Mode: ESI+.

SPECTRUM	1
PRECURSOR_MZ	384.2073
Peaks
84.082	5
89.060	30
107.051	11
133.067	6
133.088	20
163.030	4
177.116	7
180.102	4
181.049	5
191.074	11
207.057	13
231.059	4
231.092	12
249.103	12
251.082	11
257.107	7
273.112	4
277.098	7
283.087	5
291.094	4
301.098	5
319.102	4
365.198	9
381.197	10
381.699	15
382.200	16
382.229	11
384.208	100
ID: Small ions: 89.060 C4H9O2+, 84.082 C5H10N+. Often a marker: 89.060 (polyethylene glycol unit), 84.082 (lysine or pipecolate immonium); isomers are possible. It comes off at 3.6 min.

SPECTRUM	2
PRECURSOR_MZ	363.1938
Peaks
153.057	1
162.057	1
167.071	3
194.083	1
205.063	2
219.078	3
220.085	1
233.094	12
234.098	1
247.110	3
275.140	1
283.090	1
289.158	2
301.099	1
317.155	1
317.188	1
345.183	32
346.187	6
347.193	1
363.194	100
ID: Tentative composition C19H27N2O5+. Confidence 0.51. It comes off at 3.6 min.
Annotated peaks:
  153.057 C8H9O3+
  167.071 C9H11O3+
  205.063 C10H9N2O3+
  289.158 C16H21N2O3+ (loss of C3H6O2)
  317.188 C18H25N2O3+ (loss of CH2O2)
  345.183 C19H25N2O4+ (loss of H2O)
  363.194 C19H27N2O5+ precursor

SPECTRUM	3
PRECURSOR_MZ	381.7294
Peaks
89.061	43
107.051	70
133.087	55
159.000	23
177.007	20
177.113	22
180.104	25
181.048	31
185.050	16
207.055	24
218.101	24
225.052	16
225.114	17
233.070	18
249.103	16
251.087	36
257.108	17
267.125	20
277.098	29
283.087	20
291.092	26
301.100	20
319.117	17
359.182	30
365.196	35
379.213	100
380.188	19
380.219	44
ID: Small ions: 89.061 C4H9O2+. Often a marker: 89.061 (polyethylene glycol unit); isomers are possible. It comes off at 3.6 min.

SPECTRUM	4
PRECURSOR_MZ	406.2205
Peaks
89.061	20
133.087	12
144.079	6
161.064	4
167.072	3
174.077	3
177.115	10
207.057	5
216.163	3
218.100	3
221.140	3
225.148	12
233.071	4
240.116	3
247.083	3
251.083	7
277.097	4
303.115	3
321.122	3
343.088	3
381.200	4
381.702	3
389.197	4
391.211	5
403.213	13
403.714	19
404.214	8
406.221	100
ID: Tentative composition C22H32NO6+. The call may need more than this one scan. Confidence 0.64. It comes off at 3.6 min.
Annotated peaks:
  167.072 C9H11O3+
  174.077 C7H12NO4+
  225.148 C13H21O3+
  389.197 C22H29O6+ (loss of NH3)
  406.221 C22H32NO6+ precursor

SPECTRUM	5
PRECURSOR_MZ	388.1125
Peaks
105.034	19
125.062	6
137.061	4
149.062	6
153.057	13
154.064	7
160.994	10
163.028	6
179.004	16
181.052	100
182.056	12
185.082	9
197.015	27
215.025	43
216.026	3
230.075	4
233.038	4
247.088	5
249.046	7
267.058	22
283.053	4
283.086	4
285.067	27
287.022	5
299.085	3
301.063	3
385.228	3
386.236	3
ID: Formula candidates: C19H19FN3O3S+ 0.09. It comes off at 3.7 min.

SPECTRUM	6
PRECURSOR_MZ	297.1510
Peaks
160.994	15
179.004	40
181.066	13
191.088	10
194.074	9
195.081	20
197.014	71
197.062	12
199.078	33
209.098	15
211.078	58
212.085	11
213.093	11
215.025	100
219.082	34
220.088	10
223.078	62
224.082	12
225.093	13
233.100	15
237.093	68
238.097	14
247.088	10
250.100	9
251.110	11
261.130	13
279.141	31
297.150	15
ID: Likely metal adduct ion. Confidence 0.77. It comes off at 3.7 min.

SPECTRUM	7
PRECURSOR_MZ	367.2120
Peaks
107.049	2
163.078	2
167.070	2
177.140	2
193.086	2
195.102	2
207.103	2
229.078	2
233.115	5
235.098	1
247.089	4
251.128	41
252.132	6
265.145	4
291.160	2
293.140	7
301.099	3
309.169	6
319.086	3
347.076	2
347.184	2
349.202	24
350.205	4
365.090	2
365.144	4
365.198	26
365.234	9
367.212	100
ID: Tentative composition C18H32NaO6+. This scan alone may not settle the call. Confidence 0.55. It comes off at 3.8 min.
Annotated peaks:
  195.102 C11H15O3+
  233.115 C12H18NaO3+
  251.128 C12H20NaO4+
  265.145 C15H21O4+
  293.140 C14H22NaO5+ (loss of C4H10O)
  349.202 C18H30NaO5+ (loss of H2O)
  367.212 C18H32NaO6+ precursor

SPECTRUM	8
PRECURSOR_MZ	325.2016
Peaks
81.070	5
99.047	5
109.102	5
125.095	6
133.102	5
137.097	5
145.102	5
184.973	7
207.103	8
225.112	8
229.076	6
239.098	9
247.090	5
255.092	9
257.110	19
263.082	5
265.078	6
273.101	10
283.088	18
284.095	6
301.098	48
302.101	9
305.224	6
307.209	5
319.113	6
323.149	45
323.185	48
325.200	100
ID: Likely metal adduct ion. Confidence 0.58. It comes off at 3.8 min.

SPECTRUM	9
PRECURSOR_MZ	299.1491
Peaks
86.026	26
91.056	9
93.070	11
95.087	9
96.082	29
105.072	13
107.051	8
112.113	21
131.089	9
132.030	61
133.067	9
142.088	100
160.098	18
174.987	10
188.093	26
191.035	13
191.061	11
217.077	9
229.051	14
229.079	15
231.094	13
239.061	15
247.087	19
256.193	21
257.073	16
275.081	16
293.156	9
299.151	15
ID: Small ions: 112.113 C7H14N+, 96.082 C6H10N+, 95.087 C7H11+. It comes off at 3.8 min.

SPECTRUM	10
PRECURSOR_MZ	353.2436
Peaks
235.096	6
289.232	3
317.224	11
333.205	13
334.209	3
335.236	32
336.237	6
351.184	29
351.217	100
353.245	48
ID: Likely formula C19H32N2O4 ([M+H]+, ion C19H33N2O4+). Much of the strong signal is not assigned to this ion. It comes off at 3.8 min.

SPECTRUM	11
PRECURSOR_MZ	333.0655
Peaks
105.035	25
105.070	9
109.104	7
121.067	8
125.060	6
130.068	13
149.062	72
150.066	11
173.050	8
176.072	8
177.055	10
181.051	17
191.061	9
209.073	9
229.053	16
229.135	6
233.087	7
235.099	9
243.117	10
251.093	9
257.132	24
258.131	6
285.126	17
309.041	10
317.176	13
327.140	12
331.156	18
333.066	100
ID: Likely inorganic or metal-containing ion. This scan alone may not settle the call. Confidence 0.69. It comes off at 3.9 min.

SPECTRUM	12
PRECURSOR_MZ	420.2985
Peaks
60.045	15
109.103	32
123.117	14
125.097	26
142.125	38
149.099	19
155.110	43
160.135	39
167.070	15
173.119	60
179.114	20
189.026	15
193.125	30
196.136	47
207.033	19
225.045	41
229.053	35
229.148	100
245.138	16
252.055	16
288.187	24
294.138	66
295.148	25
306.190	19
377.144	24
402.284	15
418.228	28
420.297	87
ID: Small ions: 160.135 C8H18NO2+, 109.103 C8H13+, 60.045 C2H6NO+. It comes off at 3.9 min.

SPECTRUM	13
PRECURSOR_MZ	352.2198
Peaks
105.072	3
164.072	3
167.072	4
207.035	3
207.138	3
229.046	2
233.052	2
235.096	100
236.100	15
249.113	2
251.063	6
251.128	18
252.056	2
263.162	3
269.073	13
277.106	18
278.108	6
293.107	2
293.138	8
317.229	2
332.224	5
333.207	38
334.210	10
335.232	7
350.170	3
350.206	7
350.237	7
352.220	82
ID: Formula candidates: C18H30N3O4+ 0.10. It comes off at 3.9 min.

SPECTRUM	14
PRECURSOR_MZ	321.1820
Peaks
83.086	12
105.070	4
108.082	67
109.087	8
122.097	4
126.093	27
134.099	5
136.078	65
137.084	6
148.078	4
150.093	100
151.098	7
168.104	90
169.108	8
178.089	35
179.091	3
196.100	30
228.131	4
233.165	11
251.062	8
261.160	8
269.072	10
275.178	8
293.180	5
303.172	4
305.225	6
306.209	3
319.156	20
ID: Likely formula C17H24N2O4 ([M+H]+, ion C17H25N2O4+). Confidence 0.89. It comes off at 3.9 min.
Annotated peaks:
  83.086 C6H11+
  105.070 C8H9+
  108.082 C7H10N+
  122.097 C8H12N+
  126.093 C7H12NO+
  134.099 C9H12N+
  136.078 C8H10NO+
  150.093 C9H12NO+
  168.104 C9H14NO2+
  178.089 C10H12NO2+
  233.165 C14H21N2O+ (loss of C3H4O3)
  261.160 C15H21N2O2+ (loss of C2H4O2)
  275.178 C16H23N2O2+ (loss of CH2O2)
  303.172 C17H23N2O3+ (loss of H2O)

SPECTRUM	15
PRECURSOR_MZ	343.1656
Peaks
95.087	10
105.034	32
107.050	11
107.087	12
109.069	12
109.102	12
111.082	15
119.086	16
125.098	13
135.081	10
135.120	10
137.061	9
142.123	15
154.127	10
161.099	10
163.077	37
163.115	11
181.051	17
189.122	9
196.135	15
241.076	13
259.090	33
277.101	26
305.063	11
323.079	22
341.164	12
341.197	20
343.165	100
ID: Likely formula C17H24N2O4 ([M+Na]+, ion C17H24N2NaO4+). This ion alone may not settle the call. Confidence 0.85. It comes off at 3.9 min.
Annotated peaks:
  95.087 C7H11+
  105.034 C7H5O+
  107.050 C7H7O+
  107.087 C8H11+
  109.102 C8H13+
  111.082 C7H11O+
  119.086 C9H11+
  125.098 C8H13O+
  135.081 C9H11O+
  137.061 C8H9O2+
  142.123 C8H16NO+
  163.077 C10H11O2+
  181.051 C9H9O4+
  189.122 C8H17N2O3+
  196.135 C11H18NO2+
  343.165 C17H24N2NaO4+ precursor

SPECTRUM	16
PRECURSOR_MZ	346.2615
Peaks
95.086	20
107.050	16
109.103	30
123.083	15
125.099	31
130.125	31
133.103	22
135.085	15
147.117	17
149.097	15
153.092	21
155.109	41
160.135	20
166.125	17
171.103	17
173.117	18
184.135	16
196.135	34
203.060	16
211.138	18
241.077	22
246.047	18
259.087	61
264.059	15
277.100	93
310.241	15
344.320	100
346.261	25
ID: Tentative composition C18H36NO5+. This scan alone may not settle the call. Much of the strong signal is not assigned to this ion. It comes off at 3.9 min.

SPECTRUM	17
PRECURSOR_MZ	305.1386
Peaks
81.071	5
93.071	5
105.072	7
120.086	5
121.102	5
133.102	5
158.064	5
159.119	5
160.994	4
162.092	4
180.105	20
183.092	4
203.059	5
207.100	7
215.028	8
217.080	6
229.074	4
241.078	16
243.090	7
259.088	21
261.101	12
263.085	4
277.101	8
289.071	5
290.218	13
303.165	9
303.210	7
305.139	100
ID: Small ions: 121.102 C9H13+, 93.071 C7H9+, 81.071 C6H9+. It comes off at 4.0 min.

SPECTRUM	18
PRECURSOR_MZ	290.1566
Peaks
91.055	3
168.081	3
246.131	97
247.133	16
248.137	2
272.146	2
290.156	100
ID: Tentative composition C20H20NO+. Confidence 0.88. It comes off at 4.0 min.
Annotated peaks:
  246.131 C18H16N+ (loss of C2H4O)
  290.156 C20H20NO+ precursor

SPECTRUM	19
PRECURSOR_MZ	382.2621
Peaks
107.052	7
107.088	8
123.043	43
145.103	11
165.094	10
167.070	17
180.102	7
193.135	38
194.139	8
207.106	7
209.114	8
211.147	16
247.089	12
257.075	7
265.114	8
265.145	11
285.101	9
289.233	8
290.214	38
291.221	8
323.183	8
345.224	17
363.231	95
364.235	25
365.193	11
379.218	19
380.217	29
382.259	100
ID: The ion is C21H36NO5+. This scan alone may not settle the call. It comes off at 4.1 min.

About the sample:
Species: Homo sapiens
Mass spectrometer: impact
Clinical group: healthy
Material: feces
Method: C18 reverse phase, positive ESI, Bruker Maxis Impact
Extract: methanol-water (1:1)
Dataset: SEED Grants - - Fecal
MassIVE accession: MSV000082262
